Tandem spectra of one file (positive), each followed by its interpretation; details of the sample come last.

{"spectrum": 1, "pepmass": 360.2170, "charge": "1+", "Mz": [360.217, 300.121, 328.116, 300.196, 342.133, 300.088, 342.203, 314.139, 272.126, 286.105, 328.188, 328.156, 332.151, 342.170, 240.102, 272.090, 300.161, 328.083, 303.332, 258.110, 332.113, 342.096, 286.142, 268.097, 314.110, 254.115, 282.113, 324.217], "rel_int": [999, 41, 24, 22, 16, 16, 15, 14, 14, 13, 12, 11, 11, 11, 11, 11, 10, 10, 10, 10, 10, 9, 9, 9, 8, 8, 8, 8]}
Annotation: Precursor loses C2H4O2 to 300.196. Fragment formulas: 300.196 C19H26NO2+, 300.161 C18H22NO3+. Tentative composition C21H30NO4+. Retention time: 7.2 min.

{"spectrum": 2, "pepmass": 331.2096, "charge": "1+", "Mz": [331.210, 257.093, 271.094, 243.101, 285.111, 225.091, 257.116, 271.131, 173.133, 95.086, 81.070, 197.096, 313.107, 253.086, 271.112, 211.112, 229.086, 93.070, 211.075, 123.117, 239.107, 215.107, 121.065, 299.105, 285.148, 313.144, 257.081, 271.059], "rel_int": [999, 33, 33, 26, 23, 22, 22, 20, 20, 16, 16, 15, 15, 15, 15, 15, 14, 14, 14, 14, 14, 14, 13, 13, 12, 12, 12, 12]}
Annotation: Tentative composition C13H27N6O4+. This spectrum alone may not be enough to confirm it. Retention time: 7.2 min.

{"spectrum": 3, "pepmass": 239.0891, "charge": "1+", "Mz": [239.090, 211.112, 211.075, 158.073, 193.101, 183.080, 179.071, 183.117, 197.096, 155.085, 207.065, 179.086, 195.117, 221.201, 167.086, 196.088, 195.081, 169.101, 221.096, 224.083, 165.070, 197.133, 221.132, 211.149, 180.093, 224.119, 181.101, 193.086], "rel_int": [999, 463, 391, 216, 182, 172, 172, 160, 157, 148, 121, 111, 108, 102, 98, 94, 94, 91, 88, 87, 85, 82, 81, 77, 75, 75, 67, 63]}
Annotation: Low-mass fragments fit 155.085 C12H11+. Retention time: 7.2 min.

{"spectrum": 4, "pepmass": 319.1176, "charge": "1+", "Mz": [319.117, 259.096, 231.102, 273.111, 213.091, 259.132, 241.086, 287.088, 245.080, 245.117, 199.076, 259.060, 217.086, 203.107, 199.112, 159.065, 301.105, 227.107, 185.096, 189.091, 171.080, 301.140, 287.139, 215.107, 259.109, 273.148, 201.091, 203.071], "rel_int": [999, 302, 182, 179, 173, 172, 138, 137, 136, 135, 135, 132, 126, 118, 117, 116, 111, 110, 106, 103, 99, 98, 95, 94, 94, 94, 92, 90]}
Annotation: Precursor loses C2H4O2 to 259.096, C2H2O3 to 245.117. Main product ions: 231.102 C14H15O3+, 213.091 C14H13O2+. Composition C17H19O6+; not identified further. (p = 0.99). Retention time: 7.3 min.

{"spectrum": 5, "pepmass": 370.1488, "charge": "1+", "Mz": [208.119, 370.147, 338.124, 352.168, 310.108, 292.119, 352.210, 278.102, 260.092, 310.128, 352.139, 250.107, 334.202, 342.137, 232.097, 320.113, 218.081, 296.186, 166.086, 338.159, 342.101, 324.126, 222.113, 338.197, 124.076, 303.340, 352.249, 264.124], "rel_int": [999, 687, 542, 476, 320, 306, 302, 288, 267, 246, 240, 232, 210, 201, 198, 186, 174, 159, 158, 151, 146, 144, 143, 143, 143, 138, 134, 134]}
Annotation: Precursor loses H2O to 352.139, CH4O to 338.124, C2H4O2 to 310.128. Low-mass fragments fit 124.076 C7H10NO+. Retention time: 7.3 min.

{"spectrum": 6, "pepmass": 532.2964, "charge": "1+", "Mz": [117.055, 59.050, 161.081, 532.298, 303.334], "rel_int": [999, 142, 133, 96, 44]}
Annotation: Fragment formulas: 117.055 C5H9O3+, 59.050 C3H7O+. [M+NH4]+ of C22H42O13, probably COC(=O)COCCOCCOCCOCCOCCOCCOCCOCCOCC(=O)OC. Class: Carboxylic acids and derivatives. (p = 0.74). Retention time: 7.3 min.
Structure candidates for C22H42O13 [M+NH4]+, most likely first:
COC(=O)COCCOCCOCCOCCOCCOCCOCCOCCOCC(=O)OC: 0.74
O=C(O)CCOCCOCCOCCOCCOCCOCCOCCOCCOCCC(=O)O: 0.03
something else: 0.23

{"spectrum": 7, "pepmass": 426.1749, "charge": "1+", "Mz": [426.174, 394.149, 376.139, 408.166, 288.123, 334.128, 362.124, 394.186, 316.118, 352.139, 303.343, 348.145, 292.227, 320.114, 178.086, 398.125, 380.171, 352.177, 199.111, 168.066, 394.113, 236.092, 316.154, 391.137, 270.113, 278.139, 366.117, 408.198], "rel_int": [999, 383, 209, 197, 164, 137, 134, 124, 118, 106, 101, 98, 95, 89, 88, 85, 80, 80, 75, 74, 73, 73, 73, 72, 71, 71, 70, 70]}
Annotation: Precursor loses H2O to 408.166, CH4O to 394.149, CH2O2 to 380.171. Tentative composition C20H28NO9+. (p = 0.54). Retention time: 7.3 min.

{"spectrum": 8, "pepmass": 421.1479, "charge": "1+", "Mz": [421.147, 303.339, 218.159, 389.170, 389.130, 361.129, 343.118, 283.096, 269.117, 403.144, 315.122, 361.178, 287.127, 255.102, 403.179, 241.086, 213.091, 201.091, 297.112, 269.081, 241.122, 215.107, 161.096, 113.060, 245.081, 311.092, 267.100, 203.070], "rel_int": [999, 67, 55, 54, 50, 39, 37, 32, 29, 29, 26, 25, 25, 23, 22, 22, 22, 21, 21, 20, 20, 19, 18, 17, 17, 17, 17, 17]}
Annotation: Precursor loses C2H4O2 to 361.129, C6H12O6 to 241.086. Low-mass fragments fit 113.060 C6H9O2+. Retention time: 7.4 min.

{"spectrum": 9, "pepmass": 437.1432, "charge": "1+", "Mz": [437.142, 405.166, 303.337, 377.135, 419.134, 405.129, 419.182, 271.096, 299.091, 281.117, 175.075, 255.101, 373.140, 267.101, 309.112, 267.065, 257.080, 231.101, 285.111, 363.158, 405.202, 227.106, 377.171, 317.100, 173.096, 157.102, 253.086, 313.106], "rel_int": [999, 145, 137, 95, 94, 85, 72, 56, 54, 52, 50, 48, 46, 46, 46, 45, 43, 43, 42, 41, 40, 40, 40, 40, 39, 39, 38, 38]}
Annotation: Precursor loses H2O to 419.134, C6H12O6 to 257.080. Low-mass fragments fit 157.102 C12H13+. Retention time: 7.4 min.

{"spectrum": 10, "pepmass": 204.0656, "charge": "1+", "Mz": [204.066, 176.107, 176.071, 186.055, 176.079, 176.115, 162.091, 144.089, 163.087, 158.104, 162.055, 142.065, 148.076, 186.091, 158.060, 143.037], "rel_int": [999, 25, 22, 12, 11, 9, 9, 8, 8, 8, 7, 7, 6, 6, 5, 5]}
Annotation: Precursor loses H2O to 186.055, CO to 176.071, C2H2O to 162.055, CH2O2 to 158.060. Fragment formulas: 186.055 C11H8NO2+, 176.071 C10H10NO2+, 162.055 C9H8NO2+, 158.060 C10H8NO+, 148.076 C9H10NO+, 142.065 C10H8N+. Tentative composition C11H10NO3+. Retention time: 7.4 min.

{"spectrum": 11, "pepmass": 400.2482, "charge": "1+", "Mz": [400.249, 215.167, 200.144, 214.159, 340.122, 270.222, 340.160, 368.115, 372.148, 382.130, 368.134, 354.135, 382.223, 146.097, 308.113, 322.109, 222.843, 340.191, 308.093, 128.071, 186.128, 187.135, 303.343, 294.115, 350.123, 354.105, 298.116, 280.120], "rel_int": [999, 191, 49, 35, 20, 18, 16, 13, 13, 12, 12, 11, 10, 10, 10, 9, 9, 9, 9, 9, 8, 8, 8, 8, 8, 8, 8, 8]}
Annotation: Main product ions: 340.191 C21H26NO3+, 270.222 C19H28N+, 214.159 C15H20N+, 200.144 C14H18N+, 146.097 C10H12N+, 128.071 C6H10NO2+. Tentative composition C24H34NO4+. (p = 0.57). Retention time: 7.4 min.

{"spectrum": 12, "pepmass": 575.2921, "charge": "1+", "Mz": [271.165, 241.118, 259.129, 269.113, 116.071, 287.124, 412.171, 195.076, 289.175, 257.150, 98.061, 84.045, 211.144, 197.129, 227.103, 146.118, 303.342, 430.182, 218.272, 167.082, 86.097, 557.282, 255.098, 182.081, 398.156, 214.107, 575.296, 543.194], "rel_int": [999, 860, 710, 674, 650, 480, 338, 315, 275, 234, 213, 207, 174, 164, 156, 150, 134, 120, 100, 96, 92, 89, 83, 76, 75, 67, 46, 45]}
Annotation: Low-mass fragments fit 167.082 C8H11N2O2+, 146.118 C7H16NO2+, 116.071 C5H10NO2+, 98.061 C5H8NO+, 86.097 C5H12N+, 84.045 C4H6NO+. Tentative formulas, best first: C25H43N4O11+ (94% of fragment height). Retention time: 7.5 min.

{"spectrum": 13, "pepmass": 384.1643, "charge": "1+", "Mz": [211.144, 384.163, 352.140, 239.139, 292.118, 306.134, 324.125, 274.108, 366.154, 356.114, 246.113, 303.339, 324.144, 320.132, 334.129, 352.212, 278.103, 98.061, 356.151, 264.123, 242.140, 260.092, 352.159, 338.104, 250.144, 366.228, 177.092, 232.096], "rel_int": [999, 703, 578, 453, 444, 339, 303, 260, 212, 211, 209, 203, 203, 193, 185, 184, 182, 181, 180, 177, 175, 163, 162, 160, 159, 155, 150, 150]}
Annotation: Precursor loses H2O to 366.154, CH4O to 352.140, C2H4O2 to 324.144. Low-mass fragments fit 98.061 C5H8NO+. Retention time: 7.5 min.

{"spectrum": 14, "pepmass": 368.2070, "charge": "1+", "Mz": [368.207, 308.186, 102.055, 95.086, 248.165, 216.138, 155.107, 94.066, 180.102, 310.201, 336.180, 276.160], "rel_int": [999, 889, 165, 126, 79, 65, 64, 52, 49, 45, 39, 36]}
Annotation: Precursor loses C2H4O2 to 308.186. Main product ions: 308.186 C17H26NO4+, 102.055 C4H8NO2+. Ion C19H30NO6+, likely [M+H]+ of C19H29NO6; structure open. (p = 0.89). Retention time: 7.5 min.

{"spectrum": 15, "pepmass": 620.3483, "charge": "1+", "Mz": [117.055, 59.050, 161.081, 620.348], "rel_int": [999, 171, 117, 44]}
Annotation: Fragments: 161.081 C7H13O4+, 117.055 C5H9O3+, 59.050 C3H7O+. Tentatively COC(=O)COCCOCCOCCOCCOCCOCCOCCOCCOCCOCCOCC(=O)OC (C26H50O15, [M+NH4]+). Class: Carboxylic acids and derivatives. (p = 0.60). Retention time: 7.5 min.
Structure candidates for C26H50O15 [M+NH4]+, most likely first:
COC(=O)COCCOCCOCCOCCOCCOCCOCCOCCOCCOCCOCC(=O)OC: 0.60
O=C(O)CCOCCOCCOCCOCCOCCOCCOCCOCCOCCOCCOCCC(=O)O: 0.04
something else: 0.36

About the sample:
Listed for the study as a whole: Synechococcus, environmental samples
MS platform: Orbitrap QExactive HF
Study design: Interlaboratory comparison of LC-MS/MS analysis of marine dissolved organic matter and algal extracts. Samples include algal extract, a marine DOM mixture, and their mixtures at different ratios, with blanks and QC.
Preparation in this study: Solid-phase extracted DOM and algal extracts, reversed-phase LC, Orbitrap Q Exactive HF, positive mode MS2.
Material: mixture of algal extract and marine DOM
Dataset: DOM Interlab-LCMS 2021 - lab15
MassIVE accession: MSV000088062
